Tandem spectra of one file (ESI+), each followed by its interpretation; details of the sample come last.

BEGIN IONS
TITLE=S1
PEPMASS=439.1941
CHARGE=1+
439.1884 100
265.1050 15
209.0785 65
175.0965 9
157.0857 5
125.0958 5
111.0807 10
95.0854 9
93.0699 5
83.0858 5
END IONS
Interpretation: Fragments with one fitting formula: 157.0857 C8H13O3+, 111.0807 C7H11O+, 95.0854 C7H11+, 93.0699 C7H9+, 83.0858 C6H11+. Formula candidates: C20H32NaO9+ (score 0.16, explains 100%). RT = 241 s

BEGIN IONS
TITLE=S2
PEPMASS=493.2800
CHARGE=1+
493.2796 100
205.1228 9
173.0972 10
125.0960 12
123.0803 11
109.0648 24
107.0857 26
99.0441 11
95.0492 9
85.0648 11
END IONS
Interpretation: Fragments with one fitting formula: 125.0960 C8H13O+, 123.0803 C8H11O+, 109.0648 C7H9O+, 107.0857 C8H11+, 99.0441 C5H7O2+, 95.0492 C6H7O+, 85.0648 C5H9O+. RT = 242 s

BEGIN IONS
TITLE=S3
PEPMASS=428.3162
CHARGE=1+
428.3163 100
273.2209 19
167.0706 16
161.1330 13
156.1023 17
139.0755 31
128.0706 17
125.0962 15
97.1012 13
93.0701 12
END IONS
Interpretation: Ion formula probably C27H42NO3+. A better scan would help confirm this. (p = 0.80). RT = 242 s.
Peak assignments: 93.0701 C7H9+ | 97.1012 C7H13+ | 125.0962 C8H13O+ | 128.0706 C6H10NO2+ | 139.0755 C8H11O2+ | 156.1023 C8H14NO2+ | 161.1330 C12H17+ | 167.0706 C9H11O3+ | 273.2209 C19H29O+ | 428.3163 C27H42NO3+ precursor

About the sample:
Organism: Homo sapiens
Mass spectrometer: Q Exactive
Sample: extract: ethanol-water (9:1); method: C18 reverse phase, positive mode, Q Exactive; treatment: sleep restriction/sleep loss; material: stool; time: visit 1
Dataset: ONR Primary - Stool
